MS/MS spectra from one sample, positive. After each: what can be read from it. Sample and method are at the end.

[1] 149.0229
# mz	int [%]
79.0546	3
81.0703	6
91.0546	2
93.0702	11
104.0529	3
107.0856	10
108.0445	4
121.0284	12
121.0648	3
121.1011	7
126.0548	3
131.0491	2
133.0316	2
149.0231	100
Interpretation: Tentative composition C8H5O3+. The call may need more than this one scan. RT = 11.2 min

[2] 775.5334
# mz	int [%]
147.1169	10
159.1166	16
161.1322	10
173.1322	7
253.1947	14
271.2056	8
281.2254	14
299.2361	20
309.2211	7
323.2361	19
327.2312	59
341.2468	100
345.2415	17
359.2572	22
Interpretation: By mass alone: 173.1322 C13H17+, 161.1322 C12H17+, 159.1166 C12H15+, 147.1169 C11H15+. No confident formula. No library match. RT = 11.2 min

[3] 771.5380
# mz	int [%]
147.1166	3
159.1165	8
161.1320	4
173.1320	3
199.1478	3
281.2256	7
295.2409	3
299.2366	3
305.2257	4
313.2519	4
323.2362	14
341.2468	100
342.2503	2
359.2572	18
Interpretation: Tentative composition C46H75O9+. Another ion of the same compound would help confirm this. (p = 0.81). RT = 11.2 min.
Fragment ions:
159.1165 = C12H15+
281.2256 = C21H29+
305.2257 = C23H29+
323.2362 = C23H31O+
341.2468 = C23H33O2+
359.2572 = C23H35O3+

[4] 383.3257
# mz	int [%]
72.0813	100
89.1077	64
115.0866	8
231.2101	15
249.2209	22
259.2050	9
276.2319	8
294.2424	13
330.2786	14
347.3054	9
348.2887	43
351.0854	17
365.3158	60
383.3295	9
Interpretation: Tentatively the lipid FA 18:2;O2 amide of putrescine (C22H42N2O3, [M+H]+). (p = 0.65). RT = 11.3 min.
Fragment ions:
72.0813 = C4H10N+
89.1077 = C4H13N2+
115.0866 = C5H11N2O+
249.2209 = C17H29O+
294.2424 = C18H32NO2+
330.2786 = C22H36NO+
347.3054 = C22H39N2O+
348.2887 = C22H38NO2+
365.3158 = C22H41N2O2+
383.3295 = precursor

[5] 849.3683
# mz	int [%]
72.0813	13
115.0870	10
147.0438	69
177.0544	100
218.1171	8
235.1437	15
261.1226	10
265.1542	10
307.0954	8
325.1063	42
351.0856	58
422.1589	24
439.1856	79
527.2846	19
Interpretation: Ion C47H53N4O11+, likely [M+H]+ of C47H52N4O11; structure open. (p = 0.76). RT = 11.3 min.
Fragment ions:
72.0813 = C4H10N+
115.0870 = C5H11N2O+
147.0438 = C9H7O2+
177.0544 = C10H9O3+
218.1171 = C13H16NO2+
235.1437 = C13H19N2O2+
261.1226 = C14H17N2O3+
265.1542 = C14H21N2O3+
307.0954 = C19H15O4+
325.1063 = C19H17O5+
351.0856 = C20H15O6+
422.1589 = C24H24NO6+
439.1856 = C24H27N2O6+

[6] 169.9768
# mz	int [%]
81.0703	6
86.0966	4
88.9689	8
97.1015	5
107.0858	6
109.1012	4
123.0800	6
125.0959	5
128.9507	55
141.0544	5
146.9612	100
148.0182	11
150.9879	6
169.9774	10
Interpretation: Reads as iron adduct ion (FeC4H6N2O2+). (p = 0.77). RT = 11.3 min

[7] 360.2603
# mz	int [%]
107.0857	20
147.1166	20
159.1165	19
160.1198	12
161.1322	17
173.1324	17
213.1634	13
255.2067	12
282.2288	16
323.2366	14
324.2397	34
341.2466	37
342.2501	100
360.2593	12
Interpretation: Precursor loses H2O to 342.2501, 2 H2O to 324.2397. By mass alone: 161.1322 C12H17+, 159.1165 C12H15+, 147.1166 C11H15+, 107.0857 C8H11+. No confident formula. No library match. RT = 11.3 min

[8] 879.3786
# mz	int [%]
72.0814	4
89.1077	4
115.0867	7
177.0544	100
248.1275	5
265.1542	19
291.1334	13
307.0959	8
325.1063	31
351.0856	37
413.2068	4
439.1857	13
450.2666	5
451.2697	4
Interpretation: Tentative composition C48H55N4O12+. (p = 0.89). RT = 11.4 min.
Fragment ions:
89.1077 = C4H13N2+
115.0867 = C5H11N2O+
177.0544 = C10H9O3+
248.1275 = C14H18NO3+
265.1542 = C14H21N2O3+
291.1334 = C15H19N2O4+
307.0959 = C19H15O4+
325.1063 = C19H17O5+
351.0856 = C20H15O6+
439.1857 = C24H27N2O6+

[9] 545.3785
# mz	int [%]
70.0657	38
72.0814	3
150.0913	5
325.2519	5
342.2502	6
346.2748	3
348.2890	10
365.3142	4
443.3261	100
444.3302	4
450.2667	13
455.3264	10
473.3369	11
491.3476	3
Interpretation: Ion C28H53N2O8+, likely [M+H]+ of C28H52N2O8; structure open. (p = 0.80). RT = 11.4 min.
Fragment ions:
70.0657 = C4H8N+
150.0913 = C9H12NO+
348.2890 = C22H38NO2+
443.3261 = C27H43N2O3+
455.3264 = C28H43N2O3+
473.3369 = C28H45N2O4+

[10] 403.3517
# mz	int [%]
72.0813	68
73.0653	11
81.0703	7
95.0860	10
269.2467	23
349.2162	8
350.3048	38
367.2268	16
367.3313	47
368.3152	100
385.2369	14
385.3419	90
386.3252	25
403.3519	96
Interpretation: Ion C22H47N2O4+, likely [M+H]+ of C22H46N2O4; structure open. (p = 0.78). RT = 11.4 min.
Fragment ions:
72.0813 = C4H10N+
73.0653 = C4H9O+
81.0703 = C6H9+
95.0860 = C7H11+
269.2467 = C17H33O2+
350.3048 = C22H40NO2+
367.3313 = C22H43N2O2+
368.3152 = C22H42NO3+
385.3419 = C22H45N2O3+
386.3252 = C22H44NO4+
403.3519 = precursor

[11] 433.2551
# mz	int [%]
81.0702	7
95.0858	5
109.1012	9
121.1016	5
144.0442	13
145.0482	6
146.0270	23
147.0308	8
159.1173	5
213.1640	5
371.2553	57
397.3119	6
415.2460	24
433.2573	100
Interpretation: Tentative composition C23H38NaO6+. (p = 0.80). RT = 11.4 min.
Fragment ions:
81.0702 = C6H9+
95.0858 = C7H11+
109.1012 = C8H13+
121.1016 = C9H13+
159.1173 = C12H15+
213.1640 = C16H21+
371.2553 = C22H36NaO3+
415.2460 = C23H36NaO5+
433.2573 = precursor

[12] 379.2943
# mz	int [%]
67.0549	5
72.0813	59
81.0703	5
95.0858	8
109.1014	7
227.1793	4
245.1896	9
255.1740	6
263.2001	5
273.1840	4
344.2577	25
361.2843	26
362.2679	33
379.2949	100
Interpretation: Ion C22H39N2O3+, likely [M+H]+ of C22H38N2O3; structure open. (p = 0.83). RT = 11.4 min.
Fragment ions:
67.0549 = C5H7+
72.0813 = C4H10N+
81.0703 = C6H9+
95.0858 = C7H11+
109.1014 = C8H13+
245.1896 = C17H25O+
263.2001 = C17H27O2+
344.2577 = C22H34NO2+
361.2843 = C22H37N2O2+
362.2679 = C22H36NO3+
379.2949 = precursor

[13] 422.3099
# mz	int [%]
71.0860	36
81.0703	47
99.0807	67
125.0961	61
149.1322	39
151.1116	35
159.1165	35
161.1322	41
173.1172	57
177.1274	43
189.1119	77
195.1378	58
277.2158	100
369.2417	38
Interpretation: Likely the lipid MG 18:1;O3 (C21H40O7, [M+NH4]+). (p = 0.83). RT = 11.4 min.
Fragment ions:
71.0860 = C5H11+
81.0703 = C6H9+
99.0807 = C6H11O+
125.0961 = C8H13O+
149.1322 = C11H17+
151.1116 = C10H15O+
159.1165 = C12H15+
161.1322 = C12H17+
173.1172 = C9H17O3+
177.1274 = C12H17O+
189.1119 = C9H17O4+
195.1378 = C12H19O2+
277.2158 = C18H29O2+

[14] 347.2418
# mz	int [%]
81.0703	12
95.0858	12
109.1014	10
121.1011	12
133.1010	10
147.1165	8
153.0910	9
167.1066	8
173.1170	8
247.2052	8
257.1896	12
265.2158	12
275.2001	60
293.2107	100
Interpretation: Ion C18H35O6+, likely [M+H]+ of C18H34O6; structure open. Likely class: Fatty Acyls. (p = 1.00). RT = 11.4 min.
Fragment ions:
81.0703 = C6H9+
95.0858 = C7H11+
109.1014 = C8H13+
121.1011 = C9H13+
133.1010 = C10H13+
147.1165 = C11H15+
153.0910 = C9H13O2+
167.1066 = C10H15O2+
173.1170 = C9H17O3+
247.2052 = C17H27O+
257.1896 = C18H25O+
265.2158 = C17H29O2+
275.2001 = C18H27O2+
293.2107 = C18H29O3+
Structure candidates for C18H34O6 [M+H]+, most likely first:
Phloionic acid, O=C(O)CCCCCCCC(O)C(O)CCCCCCCC(=O)O (0.30)
none of these (0.70)

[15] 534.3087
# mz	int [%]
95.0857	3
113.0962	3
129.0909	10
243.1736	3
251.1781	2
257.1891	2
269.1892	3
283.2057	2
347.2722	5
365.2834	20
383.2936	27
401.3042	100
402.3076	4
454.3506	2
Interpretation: Ion C26H48NO8S+, likely [M+NH4]+ of C26H44O8S; structure open. Much of the strong signal is not assigned to this ion. RT = 11.5 min

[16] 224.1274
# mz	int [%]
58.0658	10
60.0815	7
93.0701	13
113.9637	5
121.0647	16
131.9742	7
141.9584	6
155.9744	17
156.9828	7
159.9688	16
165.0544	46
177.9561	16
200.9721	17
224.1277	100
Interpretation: Tentative composition C12H18NO3+. RT = 11.5 min

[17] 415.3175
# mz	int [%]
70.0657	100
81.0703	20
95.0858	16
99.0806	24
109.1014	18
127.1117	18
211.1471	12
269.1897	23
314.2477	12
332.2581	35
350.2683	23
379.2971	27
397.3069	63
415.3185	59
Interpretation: Precursor loses H2O to 397.3069, 2 H2O to 379.2971. By mass alone: 127.1117 C8H15O+, 109.1014 C8H13+, 99.0806 C6H11O+, 95.0858 C7H11+, 81.0703 C6H9+. No confident formula. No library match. RT = 11.5 min

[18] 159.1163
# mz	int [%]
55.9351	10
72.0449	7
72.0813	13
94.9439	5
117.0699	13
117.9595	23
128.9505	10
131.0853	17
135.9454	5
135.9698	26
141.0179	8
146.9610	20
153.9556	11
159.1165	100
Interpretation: Ion formula C12H15+; adduct and structure open. May be an in-source fragment. RT = 11.5 min

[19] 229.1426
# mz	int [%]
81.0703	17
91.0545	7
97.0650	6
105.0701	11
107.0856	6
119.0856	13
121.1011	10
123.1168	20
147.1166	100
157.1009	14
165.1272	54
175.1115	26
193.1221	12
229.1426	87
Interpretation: Likely the lipid FA 12:2;O2 (C12H20O4, [M+H]+). (p = 0.77). RT = 11.5 min.
Fragment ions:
81.0703 = C6H9+
91.0545 = C7H7+
97.0650 = C6H9O+
105.0701 = C8H9+
107.0856 = C8H11+
119.0856 = C9H11+
121.1011 = C9H13+
123.1168 = C9H15+
147.1166 = C11H15+
157.1009 = C12H13+
165.1272 = C11H17O+
175.1115 = C12H15O+
193.1221 = C12H17O2+
229.1426 = precursor

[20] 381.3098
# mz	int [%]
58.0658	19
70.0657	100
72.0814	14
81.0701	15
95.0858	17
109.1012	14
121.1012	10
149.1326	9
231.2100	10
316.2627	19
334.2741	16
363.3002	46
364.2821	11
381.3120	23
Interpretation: Precursor loses H2O to 363.3002. By mass alone: 149.1326 C11H17+, 121.1012 C9H13+, 109.1012 C8H13+, 95.0858 C7H11+, 81.0701 C6H9+. No confident formula. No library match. RT = 11.5 min

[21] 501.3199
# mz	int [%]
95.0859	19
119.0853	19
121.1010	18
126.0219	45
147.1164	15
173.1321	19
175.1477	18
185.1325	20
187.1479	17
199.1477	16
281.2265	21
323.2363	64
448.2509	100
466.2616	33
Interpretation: Ion formula C30H45O6+; adduct and structure open. (p = 0.92). RT = 11.5 min.
Fragment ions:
95.0859 = C7H11+
119.0853 = C9H11+
121.1010 = C9H13+
147.1164 = C11H15+
173.1321 = C13H17+
175.1477 = C13H19+
185.1325 = C14H17+
187.1479 = C14H19+
199.1477 = C15H19+
281.2265 = C21H29+
323.2363 = C23H31O+

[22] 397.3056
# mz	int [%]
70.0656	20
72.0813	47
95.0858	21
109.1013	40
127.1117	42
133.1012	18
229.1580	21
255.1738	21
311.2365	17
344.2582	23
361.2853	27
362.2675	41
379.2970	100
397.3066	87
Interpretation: Tentative composition C22H41N2O4+. (p = 0.77). RT = 11.6 min.
Fragment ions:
70.0656 = C4H8N+
72.0813 = C4H10N+
95.0858 = C7H11+
109.1013 = C8H13+
127.1117 = C8H15O+
133.1012 = C10H13+
344.2582 = C22H34NO2+
361.2853 = C22H37N2O2+
397.3066 = precursor

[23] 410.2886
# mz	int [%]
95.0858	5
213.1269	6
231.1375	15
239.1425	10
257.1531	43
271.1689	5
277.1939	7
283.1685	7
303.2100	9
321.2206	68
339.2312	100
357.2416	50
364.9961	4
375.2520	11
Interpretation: Tentatively CC(CC(=O)O)C1CCC2C3C(=O)CC4CC(O)CCC4(C)C3CC(O)C12C or a related isomer (C23H36O5, [M+NH4]+). (p = 0.52). RT = 11.6 min.
Fragment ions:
95.0858 = C7H11+
213.1269 = C15H17O+
277.1939 = C21H25+
321.2206 = C23H29O+
339.2312 = C23H31O2+
357.2416 = C23H33O3+
375.2520 = C23H35O4+
Structure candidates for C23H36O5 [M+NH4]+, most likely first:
CC(CC(=O)O)C1CCC2C3C(=O)CC4CC(O)CCC4(C)C3CC(O)C12C (0.30)
CC12CCC(O)CC1CC(=O)C1C2CC(O)C2(C)C(CCCC(=O)O)CCC12 (0.05)
CC(CCC(=O)O)C1CCC2C3C(O)CC4CC(O)CCC4(C)C3CC3OC312 (0.04)
none of these (0.61)

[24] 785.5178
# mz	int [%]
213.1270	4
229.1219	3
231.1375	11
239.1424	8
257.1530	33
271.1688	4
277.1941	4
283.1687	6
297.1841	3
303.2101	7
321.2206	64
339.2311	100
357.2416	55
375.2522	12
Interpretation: Tentative composition C46H73O10+. (p = 0.77). RT = 11.6 min.
Fragment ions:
231.1375 = C15H19O2+
239.1424 = C17H19O+
257.1530 = C17H21O2+
271.1688 = C18H23O2+
277.1941 = C21H25+
283.1687 = C19H23O2+
303.2101 = C23H27+
321.2206 = C23H29O+
339.2311 = C23H31O2+
357.2416 = C23H33O3+
375.2522 = C23H35O4+
Structure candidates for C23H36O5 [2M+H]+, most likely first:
CC(CC(=O)O)C1CCC2C3C(=O)CC4CC(O)CCC4(C)C3CC(O)C12C (0.30)
20,22-dihydrodigoxigenin, CC12CCC(O)CC1CCC1C2CC(O)C2(C)C(C3COC(=O)C3)CCC12O (0.14)
CC12CCC(O)CC1CC(=O)C1C2CC(O)C2(C)C(CCCC(=O)O)CCC12 (0.04)
none of these (0.52)

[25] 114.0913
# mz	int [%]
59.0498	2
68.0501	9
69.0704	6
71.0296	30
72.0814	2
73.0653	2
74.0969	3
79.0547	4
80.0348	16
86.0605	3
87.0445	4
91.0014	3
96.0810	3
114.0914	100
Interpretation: Tentative composition C6H12NO+. The call may need more than this one scan. RT = 11.6 min

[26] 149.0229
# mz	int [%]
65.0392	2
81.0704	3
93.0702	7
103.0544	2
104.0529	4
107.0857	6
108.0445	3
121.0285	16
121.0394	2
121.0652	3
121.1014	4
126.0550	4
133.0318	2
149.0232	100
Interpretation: Tentative composition C8H5O3+. The call may need more than this one scan. RT = 11.6 min

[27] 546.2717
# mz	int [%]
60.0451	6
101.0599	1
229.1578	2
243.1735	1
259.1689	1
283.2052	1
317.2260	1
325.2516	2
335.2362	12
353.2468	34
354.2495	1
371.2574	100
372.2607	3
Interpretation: Tentatively CC(=O)OC1CC2C(C(OS(=O)(=O)O)CC3CC(=O)CCC32C)C2CCC(C(C)CCC(=O)O)C12C or a related isomer (C26H40O9S, [M+NH4]+). (p = 0.50). RT = 11.6 min.
Fragment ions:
335.2362 = C24H31O+
353.2468 = C24H33O2+
371.2574 = C24H35O3+
Structure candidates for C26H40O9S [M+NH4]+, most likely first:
CC(=O)OC1CC2C(C(OS(=O)(=O)O)CC3CC(=O)CCC32C)C2CCC(C(C)CCC(=O)O)C12C (0.21)
CC(=O)OC1CC2CC(=O)CCC2(C)C2CC(OS(=O)(=O)O)C3(C)C(C(C)CCC(=O)O)CCC3C12 (0.18)
none of these (0.61)

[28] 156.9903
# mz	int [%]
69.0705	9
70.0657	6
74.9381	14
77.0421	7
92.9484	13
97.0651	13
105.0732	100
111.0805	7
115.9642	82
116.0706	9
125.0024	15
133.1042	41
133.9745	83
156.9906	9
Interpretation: No confident formula. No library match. RT = 11.7 min

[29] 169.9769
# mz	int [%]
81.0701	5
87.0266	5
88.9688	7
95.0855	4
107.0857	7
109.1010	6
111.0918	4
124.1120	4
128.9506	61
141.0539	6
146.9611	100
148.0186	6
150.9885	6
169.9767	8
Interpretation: Reads as iron adduct ion (FeC4H6N2O2+). (p = 0.94). RT = 11.7 min

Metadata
Organism or sample type: Mus musculus
Treatment: high-fat diet
Study: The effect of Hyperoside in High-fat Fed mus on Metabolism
